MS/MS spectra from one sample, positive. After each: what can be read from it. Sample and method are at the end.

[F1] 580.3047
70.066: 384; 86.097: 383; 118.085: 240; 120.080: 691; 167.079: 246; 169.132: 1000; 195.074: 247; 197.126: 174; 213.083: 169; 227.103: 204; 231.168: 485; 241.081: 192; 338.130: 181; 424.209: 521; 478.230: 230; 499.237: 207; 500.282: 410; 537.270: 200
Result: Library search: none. No confident formula. Low-mass fragments fit 118.085 C5H12NO2+, 86.097 C5H12N+, 70.066 C4H8N+. tR 311 s.

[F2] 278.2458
67.056: 79 C5H7+; 79.056: 58 C6H7+ loss of C12H25NO; 81.071: 77 C6H9+ loss of C12H23NO; 93.071: 82 C7H9+ loss of C11H23NO; 94.040: 77; 95.048: 166 C6H7O+ loss of C12H25N; 95.086: 86 C7H11+ loss of C11H21NO; 96.045: 111 C5H6NO+ loss of C13H26; 98.060: 64 C5H8NO+ loss of C13H24; 100.076: 75 C5H10NO+ loss of C13H22; 111.069: 83; 112.076: 91 C6H10NO+ loss of C12H22; 124.075: 118 C7H10NO+ loss of C11H22; 125.082: 63; 152.106: 1000 C9H14NO+ loss of C9H18; 153.110: 77; 167.130: 741; 278.247: 593 C18H32NO+ (precursor)
Result: Probably FA 14:3 amide of isobutylamine, C18H31NO, as [M+H]+. Estimated probability 0.70. tR 472 s.

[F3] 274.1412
109.101: 63 C8H13+ loss of C8H7NO3; 111.078: 45; 121.100: 35; 124.076: 210 C7H10NO+ loss of C9H10O2; 135.043: 1000 C8H7O2+ loss of C8H13NO; 135.081: 57 C9H11O+ loss of C7H9NO2; 136.045: 44; 137.095: 69 C9H13O+ loss of C7H7NO2; 139.075: 76 C8H11O2+ loss of C8H9NO; 139.099: 54; 149.132: 138 C11H17+ loss of C5H3NO3; 151.146: 127; 167.141: 83; 191.142: 37; 193.161: 55; 195.136: 321; 196.143: 53; 274.139: 193
Result: Tentatively Piperamide-C5:1, O=C(C=CCCc1ccc2c(c1)OCO2)N1CCCC1 (C16H19NO3, [M+H]+). Likely class: Benzodioxoles. Estimated probability 0.63. tR 332 s.
Structure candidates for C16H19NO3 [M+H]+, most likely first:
Piperamide-C5:1, O=C(C=CCCc1ccc2c(c1)OCO2)N1CCCC1 (63%)
other (37%)

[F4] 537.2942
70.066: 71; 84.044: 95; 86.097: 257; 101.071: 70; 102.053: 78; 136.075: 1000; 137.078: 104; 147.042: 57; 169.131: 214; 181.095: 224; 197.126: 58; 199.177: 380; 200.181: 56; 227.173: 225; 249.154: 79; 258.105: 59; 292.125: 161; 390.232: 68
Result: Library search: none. No confident formula. Low-mass fragments fit 101.071 C4H9N2O+, 86.097 C5H12N+, 70.066 C4H8N+. tR 308 s.

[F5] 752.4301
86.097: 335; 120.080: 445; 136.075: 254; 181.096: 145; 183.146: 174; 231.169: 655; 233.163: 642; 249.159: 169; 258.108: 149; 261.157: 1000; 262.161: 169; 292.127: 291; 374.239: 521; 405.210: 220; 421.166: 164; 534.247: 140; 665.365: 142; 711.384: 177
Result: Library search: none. No confident formula. Low-mass fragments fit 86.097 C5H12N+. tR 320 s.

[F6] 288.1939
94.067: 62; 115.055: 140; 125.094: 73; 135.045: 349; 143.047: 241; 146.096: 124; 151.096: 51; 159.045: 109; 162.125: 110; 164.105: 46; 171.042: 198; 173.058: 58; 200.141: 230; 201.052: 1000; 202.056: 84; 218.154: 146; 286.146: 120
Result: Tentative composition C18H26NO2+. A better scan would help confirm this. Much of the strong signal is not assigned to this ion. tR 381 s.

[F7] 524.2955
86.098: 36; 95.086: 30; 97.101: 31; 121.101: 36; 125.000: 53 C2H6O4P+; 135.116: 42 C10H15+; 173.020: 41 C3H10O6P+; 184.072: 781 C5H15NO4P+; 185.077: 73; 186.075: 27; 247.238: 26; 265.252: 41 C18H33O+; 339.286: 1000 C21H39O3+ loss of C3H8NO6P; 340.290: 324; 341.293: 48; 352.281: 37; 387.287: 34; 522.360: 39
Result: A weak lead: LPS 18:1, C24H46NO9P, [M+H]+. Estimated probability 0.63. tR 415 s.

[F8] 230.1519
67.055: 86 C5H7+ loss of C10H13NO; 91.054: 213 C7H7+ loss of C8H13NO; 95.049: 212 C6H7O+ loss of C9H13N; 96.044: 220 C5H6NO+ loss of C10H14; 103.054: 100 C8H7+ loss of C7H13NO; 110.059: 108 C6H8NO+ loss of C9H12; 115.054: 329 C9H7+ loss of C6H13NO; 116.061: 224; 124.076: 84 C7H10NO+ loss of C8H10; 127.053: 75 C10H7+ loss of C5H13NO; 128.061: 1000; 129.069: 318 C10H9+ loss of C5H11NO; 130.070: 76; 152.106: 641 C9H14NO+ loss of C6H6; 153.109: 58; 155.060: 206; 166.121: 122 C10H16NO+ loss of C5H4; 167.129: 202
Result: Probably FA 11:6 amide of isobutylamine, C15H19NO, as [M+H]+. Estimated probability 0.78. tR 356 s.

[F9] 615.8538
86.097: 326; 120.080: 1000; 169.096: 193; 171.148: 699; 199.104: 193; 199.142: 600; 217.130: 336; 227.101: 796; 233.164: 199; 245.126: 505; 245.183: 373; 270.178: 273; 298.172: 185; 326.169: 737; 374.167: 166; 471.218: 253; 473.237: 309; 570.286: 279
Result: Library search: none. No confident formula. Low-mass fragments fit 86.097 C5H12N+. tR 327 s.

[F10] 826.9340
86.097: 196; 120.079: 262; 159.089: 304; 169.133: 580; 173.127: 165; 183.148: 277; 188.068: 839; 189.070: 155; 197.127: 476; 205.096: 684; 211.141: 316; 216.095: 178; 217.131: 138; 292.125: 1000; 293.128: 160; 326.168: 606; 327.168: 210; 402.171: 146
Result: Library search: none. No confident formula. Low-mass fragments fit 86.097 C5H12N+. tR 309 s.

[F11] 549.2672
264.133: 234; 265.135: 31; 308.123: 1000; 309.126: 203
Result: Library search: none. Formula candidates: C33H38N2NaO4+ (100% of fragment height). tR 366 s.

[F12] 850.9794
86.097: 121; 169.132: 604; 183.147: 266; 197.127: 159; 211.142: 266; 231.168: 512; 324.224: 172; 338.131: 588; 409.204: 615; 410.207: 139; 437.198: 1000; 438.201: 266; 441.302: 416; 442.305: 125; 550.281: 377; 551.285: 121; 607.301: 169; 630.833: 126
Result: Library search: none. No confident formula. Low-mass fragments fit 86.097 C5H12N+. tR 310 s.

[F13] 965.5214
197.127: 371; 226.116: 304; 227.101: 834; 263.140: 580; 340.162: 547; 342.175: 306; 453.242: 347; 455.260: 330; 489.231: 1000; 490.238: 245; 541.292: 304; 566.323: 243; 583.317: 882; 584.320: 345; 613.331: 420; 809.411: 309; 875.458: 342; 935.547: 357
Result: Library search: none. No confident formula. tR 337 s.

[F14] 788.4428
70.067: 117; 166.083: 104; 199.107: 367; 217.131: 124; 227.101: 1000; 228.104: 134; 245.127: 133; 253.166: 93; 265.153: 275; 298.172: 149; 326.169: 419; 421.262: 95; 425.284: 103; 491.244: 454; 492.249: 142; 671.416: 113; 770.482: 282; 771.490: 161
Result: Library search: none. No confident formula. Low-mass fragments fit 70.067 C4H8N+. tR 353 s.

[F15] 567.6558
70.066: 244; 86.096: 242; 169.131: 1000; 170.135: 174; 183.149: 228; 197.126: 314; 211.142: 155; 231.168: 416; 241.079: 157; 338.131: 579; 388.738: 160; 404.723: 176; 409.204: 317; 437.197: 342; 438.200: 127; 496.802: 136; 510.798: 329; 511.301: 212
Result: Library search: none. No confident formula. Low-mass fragments fit 86.096 C5H12N+, 70.066 C4H8N+. tR 311 s.

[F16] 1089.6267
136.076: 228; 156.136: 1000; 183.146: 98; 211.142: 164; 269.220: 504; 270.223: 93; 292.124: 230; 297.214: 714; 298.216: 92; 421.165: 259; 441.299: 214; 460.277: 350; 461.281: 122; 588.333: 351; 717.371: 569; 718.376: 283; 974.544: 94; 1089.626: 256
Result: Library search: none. No confident formula. tR 318 s.

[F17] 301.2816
109.099: 43 C8H13+ loss of C9H24N2O2; 110.071: 103; 120.080: 138 C8H10N+ loss of C9H27NO2; 167.023: 36; 183.174: 95 C12H23O+ loss of C5H14N2O; 240.195: 41; 240.229: 1000 C15H30NO+ loss of C2H7NO; 241.232: 173
Result: [M+H]+ of C17H36N2O2; a weak lead is lauramidopropyl dimethylamine oxide, CCCCCCCCCCCC(=O)NCCC[N+](C)(C)[O-] or something close to it. Estimated probability 0.59. tR 350 s.
Structure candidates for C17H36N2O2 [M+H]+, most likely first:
lauramidopropyl dimethylamine oxide, CCCCCCCCCCCC(=O)NCCC[N+](C)(C)[O-] (59%)
other (41%)

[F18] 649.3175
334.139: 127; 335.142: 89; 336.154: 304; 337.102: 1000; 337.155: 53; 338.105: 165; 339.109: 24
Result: Tentative composition C38H46N2NaO6+. Estimated probability 0.83. tR 391 s.
Structure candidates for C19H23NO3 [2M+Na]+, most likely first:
Armepavine, COc1cc2c(cc1OC)C(Cc1ccc(O)cc1)N(C)CC2 (11%)
Erysotrine, COc1cc2c(cc1OC)C13CC(OC)C=CC1=CCN3CC2 (4%)
other (85%)

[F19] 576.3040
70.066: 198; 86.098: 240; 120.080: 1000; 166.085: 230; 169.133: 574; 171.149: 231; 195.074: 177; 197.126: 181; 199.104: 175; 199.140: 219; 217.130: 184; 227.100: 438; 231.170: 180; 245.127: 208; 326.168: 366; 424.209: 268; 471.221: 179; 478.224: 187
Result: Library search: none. No confident formula. Low-mass fragments fit 86.098 C5H12N+, 70.066 C4H8N+. tR 311 s.

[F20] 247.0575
120.080: 29; 154.070: 20; 161.023: 52 C9H5O3+ loss of C4H6O2; 189.017: 83; 217.011: 1000; 218.015: 104; 232.034: 146; 233.041: 24; 235.022: 48; 247.056: 67
Result: [M+H]+ of C13H10O5, probably Isopimpinellin, COc1c2ccoc2c(OC)c2oc(=O)ccc12. Likely class: Coumarins and derivatives. Estimated probability 0.81. tR 314 s.
Structure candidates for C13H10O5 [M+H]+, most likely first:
Isopimpinellin, COc1c2ccoc2c(OC)c2oc(=O)ccc12 (81%)
4,9-dimethoxyfuro[2,3-g]chromen-6-one, COc1c2ccc(=O)oc2c(OC)c2ccoc12 (3%)
other (16%)

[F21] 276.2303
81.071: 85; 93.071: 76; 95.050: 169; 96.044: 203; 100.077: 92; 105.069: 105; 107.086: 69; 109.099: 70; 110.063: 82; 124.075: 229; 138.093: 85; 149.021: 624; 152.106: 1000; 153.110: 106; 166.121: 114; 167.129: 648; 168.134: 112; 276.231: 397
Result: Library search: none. No confident formula. Low-mass fragments fit 107.086 C8H11+, 93.071 C7H9+, 81.071 C6H9+. tR 448 s.

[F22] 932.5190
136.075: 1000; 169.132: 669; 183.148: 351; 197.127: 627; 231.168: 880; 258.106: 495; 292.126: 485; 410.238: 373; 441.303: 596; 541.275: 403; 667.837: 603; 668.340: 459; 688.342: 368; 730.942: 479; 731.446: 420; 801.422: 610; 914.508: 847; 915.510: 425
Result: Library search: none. No confident formula. Losses from the precursor: H2O to 914.508. tR 332 s.

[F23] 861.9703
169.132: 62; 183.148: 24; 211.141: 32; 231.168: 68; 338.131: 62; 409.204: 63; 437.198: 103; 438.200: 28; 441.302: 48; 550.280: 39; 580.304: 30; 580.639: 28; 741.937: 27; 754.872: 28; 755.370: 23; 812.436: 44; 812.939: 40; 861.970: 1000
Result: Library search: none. No confident formula. tR 310 s.

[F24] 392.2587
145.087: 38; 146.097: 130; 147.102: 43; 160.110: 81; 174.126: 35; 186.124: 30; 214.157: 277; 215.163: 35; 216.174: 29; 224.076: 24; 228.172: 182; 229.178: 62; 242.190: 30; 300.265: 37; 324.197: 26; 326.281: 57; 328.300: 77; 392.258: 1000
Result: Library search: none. Formula candidates: C19H38NO7+ (85% of fragment height). tR 382 s.

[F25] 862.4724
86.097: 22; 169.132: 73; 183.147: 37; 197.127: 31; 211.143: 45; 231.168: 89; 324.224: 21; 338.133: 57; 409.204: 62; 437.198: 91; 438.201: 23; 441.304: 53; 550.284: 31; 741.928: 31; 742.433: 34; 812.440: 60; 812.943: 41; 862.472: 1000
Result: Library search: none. No confident formula. Low-mass fragments fit 86.097 C5H12N+. tR 312 s.

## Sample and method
Source given for the study: food metagenome
MS platform: maXis
Study design: Grain, plant, animal-feed and complex food samples from the Global FoodOmics project were profiled by untargeted LC-MS/MS. The design is a survey of many different foods with no intervention.
Sample metadata: food description: herbed goat cheese; material: Cheese_goat_soft_not_bloomy; extract: ethanol; method: C18 RP-UHPLC, positive mode LC-MS/MS, Bruker maXis Impact
Study: GFOP - Food - Plate22 grain complex
Tags: Global FoodOmics, GFOP, grain, complex, metabolome, microbiome
MassIVE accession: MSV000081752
